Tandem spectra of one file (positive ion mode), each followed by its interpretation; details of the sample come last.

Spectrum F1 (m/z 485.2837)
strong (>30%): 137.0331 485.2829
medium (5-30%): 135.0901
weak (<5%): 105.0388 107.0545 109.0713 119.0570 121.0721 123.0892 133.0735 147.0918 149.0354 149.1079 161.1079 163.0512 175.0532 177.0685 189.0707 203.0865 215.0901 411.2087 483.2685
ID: Low-mass fragments fit 149.1079 C9H13N2+, 147.0918 C9H11N2+. No formula scored well. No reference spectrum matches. Retention time: 4.3 min.

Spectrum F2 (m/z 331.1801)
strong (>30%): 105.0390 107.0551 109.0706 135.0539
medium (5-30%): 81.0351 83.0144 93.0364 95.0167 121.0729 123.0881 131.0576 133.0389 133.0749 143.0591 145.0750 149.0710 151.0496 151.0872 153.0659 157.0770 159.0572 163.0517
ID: Low-mass fragments fit 153.0659 C7H9N2O2+, 151.0872 C8H11N2O+. No formula scored well. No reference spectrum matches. Retention time: 4.5 min.

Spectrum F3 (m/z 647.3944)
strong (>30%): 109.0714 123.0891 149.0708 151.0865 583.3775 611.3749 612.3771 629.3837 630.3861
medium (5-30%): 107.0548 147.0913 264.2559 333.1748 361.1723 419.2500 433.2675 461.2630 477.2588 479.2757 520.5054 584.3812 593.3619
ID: Neutral losses: H2O to 629.3837, 3 H2O to 593.3619, CH2O2 + H2O to 583.3775. Low-mass fragments fit 151.0865 C8H11N2O+, 147.0913 C9H11N2+. No formula scored well. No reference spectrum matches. Retention time: 5.8 min.

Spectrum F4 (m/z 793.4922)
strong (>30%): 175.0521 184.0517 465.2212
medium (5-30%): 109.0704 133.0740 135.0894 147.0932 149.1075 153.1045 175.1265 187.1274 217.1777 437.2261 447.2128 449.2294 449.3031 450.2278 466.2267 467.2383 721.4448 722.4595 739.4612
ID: Low-mass fragments fit 149.1075 C9H13N2+. No formula scored well. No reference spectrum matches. Retention time: 6.1 min.

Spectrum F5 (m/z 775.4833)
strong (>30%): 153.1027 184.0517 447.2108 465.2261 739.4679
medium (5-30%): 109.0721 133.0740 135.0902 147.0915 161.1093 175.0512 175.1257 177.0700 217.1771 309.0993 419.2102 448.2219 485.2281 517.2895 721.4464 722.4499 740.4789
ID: Low-mass fragments fit 153.1027 C8H13N2O+, 147.0915 C9H11N2+. No formula scored well. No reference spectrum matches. Retention time: 6.5 min.

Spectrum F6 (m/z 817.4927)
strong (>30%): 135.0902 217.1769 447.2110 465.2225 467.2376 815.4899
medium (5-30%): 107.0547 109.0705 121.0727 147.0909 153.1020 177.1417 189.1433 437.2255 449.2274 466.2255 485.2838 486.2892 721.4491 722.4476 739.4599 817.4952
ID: Low-mass fragments fit 153.1020 C8H13N2O+. No formula scored well. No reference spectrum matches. Retention time: 6.6 min.

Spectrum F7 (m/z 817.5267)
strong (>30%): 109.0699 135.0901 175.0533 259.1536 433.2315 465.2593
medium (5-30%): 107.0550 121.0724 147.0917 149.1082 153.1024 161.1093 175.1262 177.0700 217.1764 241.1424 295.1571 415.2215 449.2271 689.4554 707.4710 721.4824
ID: Low-mass fragments fit 153.1024 C8H13N2O+, 147.0917 C9H11N2+. No formula scored well. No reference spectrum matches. Retention time: 6.9 min.

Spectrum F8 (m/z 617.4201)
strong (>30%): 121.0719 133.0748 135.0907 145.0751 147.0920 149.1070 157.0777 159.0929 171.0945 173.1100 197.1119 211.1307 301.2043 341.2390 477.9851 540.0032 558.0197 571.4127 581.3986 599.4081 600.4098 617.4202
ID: Neutral losses: H2O to 599.4081, 2 H2O to 581.3986, CH2O2 to 571.4127. Low-mass fragments fit 149.1070 C9H13N2+, 147.0920 C9H11N2+. No formula scored well. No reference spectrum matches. Retention time: 7.0 min.

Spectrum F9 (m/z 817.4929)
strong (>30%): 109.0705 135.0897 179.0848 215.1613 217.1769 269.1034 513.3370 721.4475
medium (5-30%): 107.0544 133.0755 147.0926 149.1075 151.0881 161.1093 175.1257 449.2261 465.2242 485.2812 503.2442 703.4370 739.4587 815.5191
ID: Low-mass fragments fit 149.1075 C9H13N2+, 133.0755 C8H9N2+. No formula scored well. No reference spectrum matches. Retention time: 7.2 min.

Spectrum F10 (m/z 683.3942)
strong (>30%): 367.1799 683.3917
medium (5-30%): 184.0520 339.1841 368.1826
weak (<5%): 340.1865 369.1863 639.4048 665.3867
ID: No formula scored well. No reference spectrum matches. Retention time: 7.2 min.

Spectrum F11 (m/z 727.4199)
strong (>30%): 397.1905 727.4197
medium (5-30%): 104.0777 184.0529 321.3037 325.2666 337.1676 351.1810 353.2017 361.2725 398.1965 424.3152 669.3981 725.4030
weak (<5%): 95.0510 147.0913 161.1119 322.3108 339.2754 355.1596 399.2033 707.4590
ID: Low-mass fragments fit 147.0913 C9H11N2+. No formula scored well. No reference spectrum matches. Retention time: 7.5 min.

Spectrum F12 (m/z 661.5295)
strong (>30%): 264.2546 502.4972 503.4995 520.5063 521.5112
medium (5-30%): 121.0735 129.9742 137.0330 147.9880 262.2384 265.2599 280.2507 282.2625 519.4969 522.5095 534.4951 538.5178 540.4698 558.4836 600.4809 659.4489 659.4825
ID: Ion formula C36H74N2O6P+; adduct and structure open. Retention time: 9.4 min.

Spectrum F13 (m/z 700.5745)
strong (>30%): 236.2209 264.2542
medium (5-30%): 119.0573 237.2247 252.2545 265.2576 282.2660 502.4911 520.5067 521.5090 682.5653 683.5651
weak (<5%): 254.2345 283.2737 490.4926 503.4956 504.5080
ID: Tentative composition C40H78NO8+. Much of the strong signal is not assigned to this ion. Retention time: 9.6 min.

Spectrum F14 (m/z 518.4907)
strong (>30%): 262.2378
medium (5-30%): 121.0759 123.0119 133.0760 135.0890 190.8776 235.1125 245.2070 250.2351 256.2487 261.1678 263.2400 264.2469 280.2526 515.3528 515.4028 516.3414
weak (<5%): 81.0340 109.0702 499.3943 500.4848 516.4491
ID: Low-mass fragments fit 133.0760 C8H9N2+, 121.0759 C7H9N2+. No formula scored well. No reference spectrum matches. Retention time: 10.2 min.

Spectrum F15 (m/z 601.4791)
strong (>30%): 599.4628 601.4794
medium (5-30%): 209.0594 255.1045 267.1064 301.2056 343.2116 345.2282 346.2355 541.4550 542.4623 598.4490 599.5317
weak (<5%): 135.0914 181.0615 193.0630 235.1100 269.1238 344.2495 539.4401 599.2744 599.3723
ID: Low-mass fragments fit 135.0914 C8H11N2+. No formula scored well. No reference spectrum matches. Retention time: 10.6 min.

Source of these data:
Organism: Sarcophyton glaucum
MS platform: maXis
Preparation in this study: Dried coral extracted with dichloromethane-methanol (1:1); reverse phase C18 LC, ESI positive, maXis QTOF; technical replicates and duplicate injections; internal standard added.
Run details: method: C18 reverse phase, ESI positive, maXis; strain: S. glaucum clade F; setting: West Channel; extract: dichloromethane-methanol (1:1); latitude and longitude as deposited: 7.54 N, 134.47 E; material: soft coral crude extract
Project: Sarcophyton coral samples from Palau
Keywords: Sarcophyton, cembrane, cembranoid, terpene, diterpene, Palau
